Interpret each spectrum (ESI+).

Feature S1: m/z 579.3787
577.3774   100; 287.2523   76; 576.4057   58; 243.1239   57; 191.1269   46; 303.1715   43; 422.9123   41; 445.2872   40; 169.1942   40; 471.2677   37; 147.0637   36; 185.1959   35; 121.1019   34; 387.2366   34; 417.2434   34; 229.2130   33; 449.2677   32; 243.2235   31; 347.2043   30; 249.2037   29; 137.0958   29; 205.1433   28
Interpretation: By mass alone: 169.1942 C12H25+, 121.1019 C9H13+. Eluted at 7.6 min.

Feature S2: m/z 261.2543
261.2570   100 C19H33+ precursor; 109.1004   63 C8H13+; 95.0873   51 C7H11+; 205.1937   46 C15H25+ (loss of C4H8); 177.1626   42 C13H21+ (loss of C6H12); 165.1647   35 C12H21+ (loss of C7H12); 123.1171   35 C9H15+; 151.1454   33; 137.1337   30 C10H17+; 149.1299   24; 191.1797   19 C14H23+ (loss of C5H10); 163.1528   15; 125.1338   14 C9H17+; 179.1815   13; 206.1978   10; 135.1148   10 C10H15+; 152.1540   9; 107.0826   9; 97.1032   8; 110.1051   7; 96.0881   6; 163.0758   6
Interpretation: Tentative composition C19H33+. Eluted at 7.6 min.

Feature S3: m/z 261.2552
261.2574   100 C19H33+ precursor; 137.1310   35 C10H17+; 123.1167   32 C9H15+; 107.0843   21 C8H11+; 111.1132   19; 97.1010   18 C7H13+; 179.1844   18; 109.1014   17 C8H13+; 81.0692   15 C6H9+; 117.0434   14; 205.1891   14; 165.1550   14; 121.1021   12 C9H13+; 177.1672   12; 149.1265   11; 136.1237   11; 125.1381   10; 110.1079   10; 219.1934   10; 192.1795   9; 95.0811   8; 163.1484   8 C12H19+ (loss of C7H14)
Interpretation: The ion is C19H33+. This scan alone may not settle the call. Eluted at 7.6 min.

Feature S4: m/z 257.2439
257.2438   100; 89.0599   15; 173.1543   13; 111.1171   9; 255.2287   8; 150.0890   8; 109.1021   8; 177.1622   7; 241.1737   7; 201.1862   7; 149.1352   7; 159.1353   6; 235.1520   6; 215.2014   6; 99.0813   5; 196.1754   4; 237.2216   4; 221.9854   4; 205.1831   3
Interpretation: Not annotated. Eluted at 7.6 min.

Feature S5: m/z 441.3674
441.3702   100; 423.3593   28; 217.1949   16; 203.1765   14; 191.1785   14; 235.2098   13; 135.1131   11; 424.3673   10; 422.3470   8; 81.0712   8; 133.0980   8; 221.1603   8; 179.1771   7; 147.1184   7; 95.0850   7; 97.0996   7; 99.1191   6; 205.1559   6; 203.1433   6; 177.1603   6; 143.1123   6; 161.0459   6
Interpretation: Tentative composition C30H49O2+. This scan alone may not settle the call. Eluted at 7.8 min.

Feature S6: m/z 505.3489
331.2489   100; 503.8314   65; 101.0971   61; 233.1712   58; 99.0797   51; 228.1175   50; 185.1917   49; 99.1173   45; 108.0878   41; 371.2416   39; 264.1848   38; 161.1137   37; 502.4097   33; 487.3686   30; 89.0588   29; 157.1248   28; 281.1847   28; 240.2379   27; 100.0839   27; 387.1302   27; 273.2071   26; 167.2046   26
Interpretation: By mass alone: 99.1173 C7H15+, 89.0588 C4H9O2+. Often a marker: 89.0588 (polyethylene glycol unit); isomers are possible. Eluted at 7.8 min.

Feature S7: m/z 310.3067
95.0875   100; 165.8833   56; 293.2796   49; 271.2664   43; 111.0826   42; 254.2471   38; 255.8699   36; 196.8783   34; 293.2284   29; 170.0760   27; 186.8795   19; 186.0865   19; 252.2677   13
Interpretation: Tentative composition C20H40NO+. This scan alone may not settle the call. Eluted at 7.9 min.

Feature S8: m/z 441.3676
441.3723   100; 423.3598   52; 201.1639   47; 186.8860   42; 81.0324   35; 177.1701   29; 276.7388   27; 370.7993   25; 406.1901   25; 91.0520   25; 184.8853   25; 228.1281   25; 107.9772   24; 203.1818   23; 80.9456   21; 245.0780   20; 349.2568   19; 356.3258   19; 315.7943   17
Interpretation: Tentative composition C30H49O2+. This scan alone may not settle the call. Much of the strong signal is not assigned to this ion. Eluted at 7.9 min.

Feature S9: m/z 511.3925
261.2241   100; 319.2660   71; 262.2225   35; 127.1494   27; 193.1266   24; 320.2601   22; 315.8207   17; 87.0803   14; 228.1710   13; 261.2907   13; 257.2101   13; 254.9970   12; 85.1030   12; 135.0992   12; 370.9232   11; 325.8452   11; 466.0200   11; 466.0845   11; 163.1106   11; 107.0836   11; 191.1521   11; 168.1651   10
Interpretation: By mass alone: 127.1494 C9H19+. Candidate ion formulas, none certain: C29H55N2O3S+ (score 0.09, explains 68%). Eluted at 7.9 min.

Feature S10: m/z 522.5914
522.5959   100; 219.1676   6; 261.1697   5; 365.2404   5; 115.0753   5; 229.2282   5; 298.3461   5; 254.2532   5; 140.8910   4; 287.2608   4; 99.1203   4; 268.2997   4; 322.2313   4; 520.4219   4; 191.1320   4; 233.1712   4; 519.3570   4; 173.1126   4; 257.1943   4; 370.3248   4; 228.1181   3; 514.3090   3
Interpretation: Tentative composition C36H76N+. This scan alone may not settle the call. Eluted at 7.9 min.

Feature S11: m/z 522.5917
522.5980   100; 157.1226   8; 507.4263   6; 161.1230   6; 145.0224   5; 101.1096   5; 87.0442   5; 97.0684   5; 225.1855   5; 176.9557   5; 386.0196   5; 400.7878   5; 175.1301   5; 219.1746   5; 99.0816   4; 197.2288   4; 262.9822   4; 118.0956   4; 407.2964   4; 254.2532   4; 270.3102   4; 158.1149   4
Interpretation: Tentative composition C36H76N+. This scan alone may not settle the call. Eluted at 8.0 min.

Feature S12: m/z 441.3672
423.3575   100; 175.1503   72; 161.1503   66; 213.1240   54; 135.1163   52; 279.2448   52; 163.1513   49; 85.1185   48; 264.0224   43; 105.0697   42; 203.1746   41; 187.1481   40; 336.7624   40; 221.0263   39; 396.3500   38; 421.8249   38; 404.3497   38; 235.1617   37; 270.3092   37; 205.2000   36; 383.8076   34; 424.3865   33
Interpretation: Tentative composition C30H49O2+. This scan alone may not settle the call. Much of the strong signal is not assigned to this ion. Eluted at 8.0 min.

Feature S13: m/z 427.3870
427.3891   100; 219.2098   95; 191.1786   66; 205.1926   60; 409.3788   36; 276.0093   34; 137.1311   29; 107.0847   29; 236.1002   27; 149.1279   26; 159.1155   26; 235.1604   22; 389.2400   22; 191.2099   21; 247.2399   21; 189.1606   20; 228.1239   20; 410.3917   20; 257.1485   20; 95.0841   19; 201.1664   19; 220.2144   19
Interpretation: Neutral losses: H2O to 409.3788. Candidate ion formulas, none certain: C25H51N2O3+ (score 0.87, explains 65%). The first would be C25H50N2O3 as [M+H]+. Under C25H51N2O3+: fragment formulas: 409.3788 C25H49N2O2+, 247.2399 C13H31N2O2+, 219.2098 C16H27+, 191.1786 C14H23+, 189.1606 C9H21N2O2+, 159.1155 C12H15+, 149.1279 C6H17N2O2+, 137.1311 C10H17+, 107.0847 C8H11+, 95.0841 C7H11+. Eluted at 8.0 min.

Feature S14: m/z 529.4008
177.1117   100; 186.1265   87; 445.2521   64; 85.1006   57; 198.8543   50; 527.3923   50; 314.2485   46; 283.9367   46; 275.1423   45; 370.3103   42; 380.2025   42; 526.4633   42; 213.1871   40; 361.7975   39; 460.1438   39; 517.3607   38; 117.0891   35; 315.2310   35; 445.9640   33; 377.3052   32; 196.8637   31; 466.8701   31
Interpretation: Tentative composition C28H58NaO7+. This ion alone may not settle the call. Eluted at 8.0 min.

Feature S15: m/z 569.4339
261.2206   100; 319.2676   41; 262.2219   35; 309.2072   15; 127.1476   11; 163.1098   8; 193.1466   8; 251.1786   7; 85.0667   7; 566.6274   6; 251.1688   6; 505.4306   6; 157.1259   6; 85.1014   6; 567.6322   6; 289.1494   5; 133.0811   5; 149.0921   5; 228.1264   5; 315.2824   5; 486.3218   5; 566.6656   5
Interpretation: By mass alone: 127.1476 C9H19+, 85.1014 C6H13+. Eluted at 8.1 min.

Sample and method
Organism: Homo sapiens
Mass spectrometer: maXis
Study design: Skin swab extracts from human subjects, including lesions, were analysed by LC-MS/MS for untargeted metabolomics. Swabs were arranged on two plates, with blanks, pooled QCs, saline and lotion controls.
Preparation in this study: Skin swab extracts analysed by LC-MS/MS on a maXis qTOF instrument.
Material: skin swab extract
Dataset: skin swabs
Repository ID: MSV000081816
